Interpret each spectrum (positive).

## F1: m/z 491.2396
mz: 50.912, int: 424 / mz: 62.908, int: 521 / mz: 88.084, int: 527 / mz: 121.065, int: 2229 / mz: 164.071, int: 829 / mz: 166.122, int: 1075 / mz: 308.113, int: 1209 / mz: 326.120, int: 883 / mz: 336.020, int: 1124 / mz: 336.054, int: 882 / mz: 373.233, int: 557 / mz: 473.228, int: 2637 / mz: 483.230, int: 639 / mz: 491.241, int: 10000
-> Neutral losses: H2O to 473.228. Fragments with one fitting formula: 121.065 C8H9O+. Tentative formulas, best first: C25H35N2O8+ 0.44. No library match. Observed at 211 s.

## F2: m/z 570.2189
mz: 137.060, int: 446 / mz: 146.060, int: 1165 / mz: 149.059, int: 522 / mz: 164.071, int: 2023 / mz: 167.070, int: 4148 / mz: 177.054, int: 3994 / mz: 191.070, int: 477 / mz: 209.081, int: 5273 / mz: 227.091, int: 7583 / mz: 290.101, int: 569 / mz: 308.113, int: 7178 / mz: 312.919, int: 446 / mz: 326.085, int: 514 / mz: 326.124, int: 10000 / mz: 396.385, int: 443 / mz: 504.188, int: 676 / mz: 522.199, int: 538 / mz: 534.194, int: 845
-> Ion formula probably C26H36NO13+. Estimated probability 0.85. Observed at 210 s.
Annotated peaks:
137.060: C8H9O2+
146.060: C9H8NO+
149.059: C9H9O2+
164.071: C9H10NO2+
167.070: C9H11O3+
177.054: C10H9O3+
191.070: C11H11O3+
209.081: C11H13O4+
227.091: C11H15O5+
290.101: C15H16NO5+
308.113: C15H18NO6+
326.124: C15H20NO7+
504.188: C25H30NO10+ (CH6O3 lost)
522.199: C25H32NO11+ (CH4O2 lost)

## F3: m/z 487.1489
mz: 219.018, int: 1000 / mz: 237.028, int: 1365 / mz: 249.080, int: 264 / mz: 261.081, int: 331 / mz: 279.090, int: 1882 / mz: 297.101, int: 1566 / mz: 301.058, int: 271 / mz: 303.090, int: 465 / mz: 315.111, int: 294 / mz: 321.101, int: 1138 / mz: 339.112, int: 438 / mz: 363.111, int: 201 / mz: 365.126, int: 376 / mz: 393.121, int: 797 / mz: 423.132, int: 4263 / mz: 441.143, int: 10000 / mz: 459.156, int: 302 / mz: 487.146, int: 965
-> Neutral losses: CH2O2 to 441.143, CH2O2 + H2O to 423.132. Tentative formulas, best first: C19H27N4O9S+ 0.16. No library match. Observed at 216 s.

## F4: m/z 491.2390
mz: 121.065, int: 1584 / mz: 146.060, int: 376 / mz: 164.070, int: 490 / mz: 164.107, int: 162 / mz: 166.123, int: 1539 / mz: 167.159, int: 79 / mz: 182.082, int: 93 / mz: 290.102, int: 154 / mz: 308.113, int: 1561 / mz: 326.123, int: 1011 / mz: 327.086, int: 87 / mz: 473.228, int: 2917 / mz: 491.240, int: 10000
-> Neutral losses: H2O to 473.228. Tentative formulas, best first: C25H35N2O8+ 0.84. Top candidate: [M+H]+ of C25H34N2O8. Under C25H35N2O8+: fragment formulas: 473.228 C25H33N2O7+, 326.123 C15H20NO7+, 308.113 C15H18NO6+, 290.102 C15H16NO5+, 166.123 C10H16NO+, 164.107 C10H14NO+, 164.070 C9H10NO2+, 146.060 C9H8NO+, 121.065 C8H9O+. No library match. Observed at 218 s.

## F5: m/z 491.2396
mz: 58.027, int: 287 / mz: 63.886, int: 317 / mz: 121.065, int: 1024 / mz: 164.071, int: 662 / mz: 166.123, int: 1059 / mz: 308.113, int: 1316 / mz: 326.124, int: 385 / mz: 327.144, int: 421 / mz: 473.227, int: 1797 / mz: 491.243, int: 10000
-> Tentative formulas, best first: C25H35N2O8+ 0.60. Top candidate: [M+H]+ of C25H34N2O8. Under C25H35N2O8+: peaks explained: 473.227 C25H33N2O7+, 327.144 C16H23O7+, 326.124 C15H20NO7+, 308.113 C15H18NO6+, 166.123 C10H16NO+, 164.071 C9H10NO2+, 121.065 C8H9O+. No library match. Observed at 219 s.

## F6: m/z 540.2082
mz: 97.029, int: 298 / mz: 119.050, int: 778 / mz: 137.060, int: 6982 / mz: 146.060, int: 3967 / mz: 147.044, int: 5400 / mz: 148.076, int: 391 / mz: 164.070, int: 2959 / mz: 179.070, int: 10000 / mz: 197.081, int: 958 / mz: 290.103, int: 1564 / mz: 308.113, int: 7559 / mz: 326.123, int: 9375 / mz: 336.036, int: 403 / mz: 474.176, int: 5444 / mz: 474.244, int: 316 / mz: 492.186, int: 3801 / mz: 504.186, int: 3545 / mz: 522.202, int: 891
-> Ion C25H34NO12+, likely [M+H]+ of C25H33NO12; structure open. Estimated probability 0.74. Observed at 215 s.
Annotated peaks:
119.050: C8H7O+
137.060: C8H9O2+
146.060: C9H8NO+
147.044: C9H7O2+
164.070: C9H10NO2+
179.070: C10H11O3+
197.081: C10H13O4+
290.103: C15H16NO5+
308.113: C15H18NO6+
326.123: C15H20NO7+
336.036: C14H10NO9+
474.176: C24H28NO9+ (CH6O3 lost)
492.186: C24H30NO10+ (CH4O2 lost)
504.186: C25H30NO10+ (2 H2O lost)

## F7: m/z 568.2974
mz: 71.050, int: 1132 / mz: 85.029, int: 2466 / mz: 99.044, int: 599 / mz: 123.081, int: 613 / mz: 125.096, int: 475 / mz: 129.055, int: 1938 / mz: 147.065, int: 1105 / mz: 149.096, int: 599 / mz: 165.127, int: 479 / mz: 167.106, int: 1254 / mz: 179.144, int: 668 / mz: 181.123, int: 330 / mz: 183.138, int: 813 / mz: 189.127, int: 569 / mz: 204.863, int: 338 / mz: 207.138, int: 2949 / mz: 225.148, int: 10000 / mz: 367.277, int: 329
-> Ion C25H46NO13+, likely [M+NH4]+ of C25H42O13; structure open. Estimated probability 0.80. Observed at 213 s.
Annotated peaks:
71.050: C4H7O+
85.029: C4H5O2+
99.044: C5H7O2+
123.081: C8H11O+
125.096: C8H13O+
129.055: C6H9O3+
147.065: C6H11O4+
149.096: C10H13O+
165.127: C11H17O+
167.106: C10H15O2+
179.144: C12H19O+
183.138: C11H19O2+
189.127: C13H17O+
207.138: C13H19O2+
225.148: C13H21O3+

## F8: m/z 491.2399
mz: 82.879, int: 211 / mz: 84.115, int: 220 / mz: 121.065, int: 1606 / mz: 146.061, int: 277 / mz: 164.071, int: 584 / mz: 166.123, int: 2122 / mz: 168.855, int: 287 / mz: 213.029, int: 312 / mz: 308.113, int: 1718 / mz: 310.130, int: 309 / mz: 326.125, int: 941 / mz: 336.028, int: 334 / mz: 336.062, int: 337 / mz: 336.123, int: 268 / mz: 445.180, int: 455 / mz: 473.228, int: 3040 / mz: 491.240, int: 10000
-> Neutral losses: H2O to 473.228. Tentative formulas, best first: C25H35N2O8+ 0.50. Top candidate: [M+H]+ of C25H34N2O8. Under C25H35N2O8+: main product ions: 473.228 C25H33N2O7+, 326.125 C15H20NO7+, 310.130 C15H20NO6+, 308.113 C15H18NO6+, 166.123 C10H16NO+, 164.071 C9H10NO2+, 146.061 C9H8NO+, 121.065 C8H9O+. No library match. Observed at 210 s.

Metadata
Organism or sample type: Stapelia gigantea
Mass spectrometer: Orbitrap Fusion
Setting: botanical garden, adult live plants
Material: leaf
Project: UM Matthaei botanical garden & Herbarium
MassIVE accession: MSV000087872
